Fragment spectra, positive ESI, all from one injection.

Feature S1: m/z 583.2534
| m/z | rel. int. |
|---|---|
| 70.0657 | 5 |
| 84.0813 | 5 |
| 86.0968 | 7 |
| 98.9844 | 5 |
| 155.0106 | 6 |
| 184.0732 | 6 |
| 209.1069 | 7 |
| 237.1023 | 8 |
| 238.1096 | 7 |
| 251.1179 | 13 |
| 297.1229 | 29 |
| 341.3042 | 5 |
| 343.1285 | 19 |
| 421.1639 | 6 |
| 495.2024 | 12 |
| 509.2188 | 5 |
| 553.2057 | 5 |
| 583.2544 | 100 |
Best ion formula, uncertain: C33H35N4O6+. Estimated probability 0.52. Observed at 2.7 min.
Ranked candidates for C33H34N4O6 [M+H]+: C=CC1=C(C)C(=O)NC1=Cc1[nH]c(Cc2[nH]c3c(c2CCC(=O)O)C(C)C2=C(C=C)C(=O)NC2=C3)c(CCC(=O)O)c1C 9%; C=Cc1c(C=C2NC(=O)C(CCC(=O)O)=C2C)[nH]c(C=c2[nH]c(=CC3=NC(=O)C(CCC(=O)O)=C3C)c(C)c2C=C)c1C 7%; none of these 84%
Annotated peaks: 583.2544: precursor; 509.2188: C30H29N4O4+; 495.2024: C29H27N4O4+; 343.1285: C18H19N2O5+; 297.1229: C17H17N2O3+; 251.1179: C16H15N2O+; 238.1096: C15H14N2O+•; 237.1023: C15H13N2O+; 209.1069: C14H13N2+; 184.0732: C9H12O4+•; 86.0968: C5H12N+; 84.0813: C5H10N+; 70.0657: C4H8N+

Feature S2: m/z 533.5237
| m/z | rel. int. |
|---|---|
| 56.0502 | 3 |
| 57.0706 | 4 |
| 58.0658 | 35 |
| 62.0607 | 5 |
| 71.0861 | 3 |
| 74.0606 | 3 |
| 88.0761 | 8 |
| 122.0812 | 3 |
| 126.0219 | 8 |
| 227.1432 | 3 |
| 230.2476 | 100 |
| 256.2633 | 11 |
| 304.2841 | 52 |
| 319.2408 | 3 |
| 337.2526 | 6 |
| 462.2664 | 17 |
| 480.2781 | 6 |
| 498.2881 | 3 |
Small ions: 88.0761 C4H10NO+, 58.0658 C3H8N+. Observed at 2.7 min.

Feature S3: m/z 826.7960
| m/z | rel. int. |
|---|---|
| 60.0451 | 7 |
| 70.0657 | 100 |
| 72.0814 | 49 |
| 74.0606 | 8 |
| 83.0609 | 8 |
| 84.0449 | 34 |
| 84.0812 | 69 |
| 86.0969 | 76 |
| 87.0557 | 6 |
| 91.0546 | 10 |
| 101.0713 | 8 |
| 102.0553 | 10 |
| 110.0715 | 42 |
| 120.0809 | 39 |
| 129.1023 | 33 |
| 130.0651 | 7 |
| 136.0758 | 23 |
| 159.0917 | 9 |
Small ions: 159.0917 C10H11N2+, 130.0651 C9H8N+, 120.0809 C8H10N+, 110.0715 C5H8N3+, 102.0553 C4H8NO2+, 101.0713 C4H9N2O+, 91.0546 C7H7+, 87.0557 C3H7N2O+, 86.0969 C5H12N+, 84.0812 C5H10N+, 84.0449 C4H6NO+, 83.0609 C4H7N2+, 74.0606 C3H8NO+, 72.0814 C4H10N+, 70.0657 C4H8N+, 60.0451 C2H6NO+. Observed at 2.6 min.

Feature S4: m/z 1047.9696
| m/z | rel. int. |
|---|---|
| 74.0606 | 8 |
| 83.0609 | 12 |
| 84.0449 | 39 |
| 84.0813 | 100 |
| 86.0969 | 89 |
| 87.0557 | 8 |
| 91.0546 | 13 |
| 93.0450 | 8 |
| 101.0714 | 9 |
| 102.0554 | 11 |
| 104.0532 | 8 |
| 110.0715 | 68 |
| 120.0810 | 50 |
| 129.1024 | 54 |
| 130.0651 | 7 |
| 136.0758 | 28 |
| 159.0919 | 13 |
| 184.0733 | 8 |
Small ions: 159.0919 C10H11N2+, 130.0651 C9H8N+, 120.0810 C8H10N+, 110.0715 C5H8N3+, 102.0554 C4H8NO2+, 101.0714 C4H9N2O+, 93.0450 C5H5N2+, 91.0546 C7H7+, 87.0557 C3H7N2O+, 86.0969 C5H12N+, 84.0813 C5H10N+, 84.0449 C4H6NO+, 83.0609 C4H7N2+, 74.0606 C3H8NO+. Observed at 2.8 min.

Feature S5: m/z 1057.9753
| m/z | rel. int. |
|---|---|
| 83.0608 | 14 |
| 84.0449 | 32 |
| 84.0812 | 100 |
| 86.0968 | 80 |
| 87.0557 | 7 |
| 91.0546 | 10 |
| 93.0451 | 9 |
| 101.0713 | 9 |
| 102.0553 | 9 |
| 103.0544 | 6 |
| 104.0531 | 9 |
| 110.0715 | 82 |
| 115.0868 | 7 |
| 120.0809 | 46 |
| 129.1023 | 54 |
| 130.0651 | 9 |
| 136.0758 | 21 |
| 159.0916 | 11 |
Small ions: 159.0916 C10H11N2+, 130.0651 C9H8N+, 120.0809 C8H10N+, 115.0868 C5H11N2O+, 110.0715 C5H8N3+, 103.0544 C8H7+, 102.0553 C4H8NO2+, 101.0713 C4H9N2O+, 93.0451 C5H5N2+, 91.0546 C7H7+, 87.0557 C3H7N2O+, 86.0968 C5H12N+, 84.0812 C5H10N+, 84.0449 C4H6NO+, 83.0608 C4H7N2+. Observed at 2.6 min.

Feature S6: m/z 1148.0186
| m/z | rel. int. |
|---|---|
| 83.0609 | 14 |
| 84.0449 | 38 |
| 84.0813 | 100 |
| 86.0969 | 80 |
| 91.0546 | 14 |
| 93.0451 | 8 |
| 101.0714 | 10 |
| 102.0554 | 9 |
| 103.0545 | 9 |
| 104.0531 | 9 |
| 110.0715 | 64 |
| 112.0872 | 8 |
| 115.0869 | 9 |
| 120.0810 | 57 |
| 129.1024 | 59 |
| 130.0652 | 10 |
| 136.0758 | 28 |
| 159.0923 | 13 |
Small ions: 159.0923 C10H11N2+, 130.0652 C9H8N+, 120.0810 C8H10N+, 115.0869 C5H11N2O+, 112.0872 C5H10N3+, 110.0715 C5H8N3+, 103.0545 C8H7+, 102.0554 C4H8NO2+, 101.0714 C4H9N2O+, 93.0451 C5H5N2+, 91.0546 C7H7+, 86.0969 C5H12N+, 84.0813 C5H10N+, 84.0449 C4H6NO+, 83.0609 C4H7N2+. Observed at 2.6 min.

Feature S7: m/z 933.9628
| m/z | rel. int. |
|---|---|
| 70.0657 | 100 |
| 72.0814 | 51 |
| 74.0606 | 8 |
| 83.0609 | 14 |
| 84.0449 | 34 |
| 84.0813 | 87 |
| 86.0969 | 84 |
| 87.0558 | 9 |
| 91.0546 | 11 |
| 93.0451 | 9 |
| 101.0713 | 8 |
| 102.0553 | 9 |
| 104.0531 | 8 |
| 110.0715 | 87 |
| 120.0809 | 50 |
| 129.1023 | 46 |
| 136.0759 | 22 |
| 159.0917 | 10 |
Small ions: 159.0917 C10H11N2+, 120.0809 C8H10N+, 110.0715 C5H8N3+, 102.0553 C4H8NO2+, 101.0713 C4H9N2O+, 93.0451 C5H5N2+, 91.0546 C7H7+, 87.0558 C3H7N2O+, 86.0969 C5H12N+, 84.0813 C5H10N+, 84.0449 C4H6NO+, 83.0609 C4H7N2+, 74.0606 C3H8NO+, 72.0814 C4H10N+, 70.0657 C4H8N+. Observed at 2.6 min.

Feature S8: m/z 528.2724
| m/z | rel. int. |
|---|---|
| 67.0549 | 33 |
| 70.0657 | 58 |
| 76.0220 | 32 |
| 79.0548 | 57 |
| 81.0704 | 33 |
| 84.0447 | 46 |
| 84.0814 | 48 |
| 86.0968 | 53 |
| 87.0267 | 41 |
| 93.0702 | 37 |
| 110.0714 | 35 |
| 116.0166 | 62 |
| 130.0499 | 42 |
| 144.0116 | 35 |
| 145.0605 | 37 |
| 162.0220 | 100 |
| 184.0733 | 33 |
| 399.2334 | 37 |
Losses from the precursor: C5H7NO3 to 399.2334. Small ions: 145.0605 C5H9N2O3+, 130.0499 C5H8NO3+, 110.0714 C5H8N3+, 93.0702 C7H9+, 86.0968 C5H12N+, 84.0814 C5H10N+, 84.0447 C4H6NO+, 81.0704 C6H9+, 79.0548 C6H7+, 70.0657 C4H8N+, 67.0549 C5H7+. Ranked ion formulas (unconfirmed): C25H42N3O7S+ (100% of fragment height). Observed at 2.6 min.

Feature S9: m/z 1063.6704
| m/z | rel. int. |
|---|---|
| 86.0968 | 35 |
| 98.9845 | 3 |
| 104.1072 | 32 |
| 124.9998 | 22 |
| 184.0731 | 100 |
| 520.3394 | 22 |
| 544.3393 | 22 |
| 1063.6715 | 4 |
Small ions: 104.1072 C5H14NO+, 86.0968 C5H12N+. Observed at 2.9 min.

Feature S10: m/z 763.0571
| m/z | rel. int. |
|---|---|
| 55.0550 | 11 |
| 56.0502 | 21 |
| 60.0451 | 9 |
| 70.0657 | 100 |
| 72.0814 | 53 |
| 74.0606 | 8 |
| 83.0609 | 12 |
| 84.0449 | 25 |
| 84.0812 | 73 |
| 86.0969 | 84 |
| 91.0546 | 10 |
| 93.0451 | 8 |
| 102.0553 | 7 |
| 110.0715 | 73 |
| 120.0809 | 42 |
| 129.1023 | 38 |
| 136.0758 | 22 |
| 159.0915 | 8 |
Small ions: 159.0915 C10H11N2+, 120.0809 C8H10N+, 110.0715 C5H8N3+, 102.0553 C4H8NO2+, 93.0451 C5H5N2+, 91.0546 C7H7+, 86.0969 C5H12N+, 84.0812 C5H10N+, 84.0449 C4H6NO+, 83.0609 C4H7N2+, 74.0606 C3H8NO+, 72.0814 C4H10N+, 70.0657 C4H8N+, 60.0451 C2H6NO+, 56.0502 C3H6N+, 55.0550 C4H7+. Observed at 2.7 min.

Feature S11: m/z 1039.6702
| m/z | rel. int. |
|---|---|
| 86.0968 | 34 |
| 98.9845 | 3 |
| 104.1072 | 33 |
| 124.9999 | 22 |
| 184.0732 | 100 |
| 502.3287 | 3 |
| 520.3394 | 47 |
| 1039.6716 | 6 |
Best ion formula, uncertain: C52H101N2O14P2+. Estimated probability 0.80. Observed at 2.9 min.
Annotated peaks: 1039.6716: precursor; 184.0732: C5H15NO4P+; 124.9999: C2H6O4P+; 104.1072: C5H14NO+; 86.0968: C5H12N+

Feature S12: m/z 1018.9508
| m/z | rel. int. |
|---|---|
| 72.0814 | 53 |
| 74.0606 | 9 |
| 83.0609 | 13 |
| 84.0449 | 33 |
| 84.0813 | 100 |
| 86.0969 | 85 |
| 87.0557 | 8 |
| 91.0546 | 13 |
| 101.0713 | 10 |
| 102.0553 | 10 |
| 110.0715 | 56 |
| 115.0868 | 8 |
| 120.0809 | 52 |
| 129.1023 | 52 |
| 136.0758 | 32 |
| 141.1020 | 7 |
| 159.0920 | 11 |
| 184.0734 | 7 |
Small ions: 159.0920 C10H11N2+, 120.0809 C8H10N+, 115.0868 C5H11N2O+, 110.0715 C5H8N3+, 102.0553 C4H8NO2+, 101.0713 C4H9N2O+, 91.0546 C7H7+, 87.0557 C3H7N2O+, 86.0969 C5H12N+, 84.0813 C5H10N+, 84.0449 C4H6NO+, 83.0609 C4H7N2+, 74.0606 C3H8NO+, 72.0814 C4H10N+. Observed at 2.8 min.

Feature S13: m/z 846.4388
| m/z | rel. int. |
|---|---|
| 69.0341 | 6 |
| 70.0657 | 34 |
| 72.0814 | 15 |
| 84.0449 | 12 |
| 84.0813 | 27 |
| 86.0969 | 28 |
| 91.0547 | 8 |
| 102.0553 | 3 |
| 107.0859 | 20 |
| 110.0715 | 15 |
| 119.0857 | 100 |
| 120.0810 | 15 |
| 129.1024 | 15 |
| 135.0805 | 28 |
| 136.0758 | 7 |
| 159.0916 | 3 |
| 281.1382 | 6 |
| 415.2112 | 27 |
Best ion formula, uncertain: C48H64NO12+. This ion alone may not settle the call. Estimated probability 0.72. Observed at 2.8 min.
Annotated peaks: 415.2112: C24H31O6+; 281.1382: C15H21O5+; 136.0758: C8H10NO+; 135.0805: C9H11O+; 120.0810: C8H10N+; 119.0857: C9H11+; 107.0859: C8H11+; 91.0547: C7H7+; 86.0969: C5H12N+; 84.0813: C5H10N+; 84.0449: C4H6NO+; 72.0814: C4H10N+; 70.0657: C4H8N+; 69.0341: C4H5O+

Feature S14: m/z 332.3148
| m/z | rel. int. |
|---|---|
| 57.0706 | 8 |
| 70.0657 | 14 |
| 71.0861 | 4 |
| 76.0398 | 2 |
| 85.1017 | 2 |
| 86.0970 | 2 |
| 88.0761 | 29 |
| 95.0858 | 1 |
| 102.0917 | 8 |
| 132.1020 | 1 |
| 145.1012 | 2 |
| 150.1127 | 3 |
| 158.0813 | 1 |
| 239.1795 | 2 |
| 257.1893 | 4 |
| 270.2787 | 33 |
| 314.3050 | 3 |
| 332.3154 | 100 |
C19H42NO3+; most likely C19H41NO3 as [M+H]+. No structure assigned. Estimated probability 0.89. Observed at 2.7 min.
Ranked candidates for C19H41NO3 [M+H]+: CCCCCCCCCCCCCN(CCO)CCOCCO (in silico) 20%; none of these 80%
Annotated peaks: 332.3154: precursor; 314.3050: C19H40NO2+; 270.2787: C17H36NO+; 150.1127: C6H16NO3+; 102.0917: C5H12NO+; 88.0761: C4H10NO+; 86.0970: C5H12N+; 85.1017: C6H13+; 76.0398: C2H6NO2+; 71.0861: C5H11+; 70.0657: C4H8N+; 57.0706: C4H9+

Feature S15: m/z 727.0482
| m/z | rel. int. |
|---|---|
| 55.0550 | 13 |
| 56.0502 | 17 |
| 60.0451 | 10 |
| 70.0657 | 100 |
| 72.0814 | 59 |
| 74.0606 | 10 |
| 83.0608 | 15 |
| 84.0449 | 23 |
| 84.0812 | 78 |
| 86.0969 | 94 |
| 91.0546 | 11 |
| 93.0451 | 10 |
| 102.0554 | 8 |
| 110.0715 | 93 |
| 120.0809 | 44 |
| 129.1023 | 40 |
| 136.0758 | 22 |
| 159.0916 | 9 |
Small ions: 159.0916 C10H11N2+, 120.0809 C8H10N+, 110.0715 C5H8N3+, 102.0554 C4H8NO2+, 93.0451 C5H5N2+, 91.0546 C7H7+, 86.0969 C5H12N+, 84.0812 C5H10N+, 84.0449 C4H6NO+, 83.0608 C4H7N2+, 74.0606 C3H8NO+, 72.0814 C4H10N+, 70.0657 C4H8N+, 60.0451 C2H6NO+, 56.0502 C3H6N+, 55.0550 C4H7+. Observed at 2.6 min.

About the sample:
Source: Golden Syrian hamster
Instrument: Q Exactive Plus
Preparation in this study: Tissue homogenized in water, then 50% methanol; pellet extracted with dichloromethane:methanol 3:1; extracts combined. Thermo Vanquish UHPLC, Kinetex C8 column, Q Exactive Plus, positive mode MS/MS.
This injection: material: liver; health: uninfected; method: C8 column, positive mode, Q Exactive Plus; treatment: no antibiotics
Project: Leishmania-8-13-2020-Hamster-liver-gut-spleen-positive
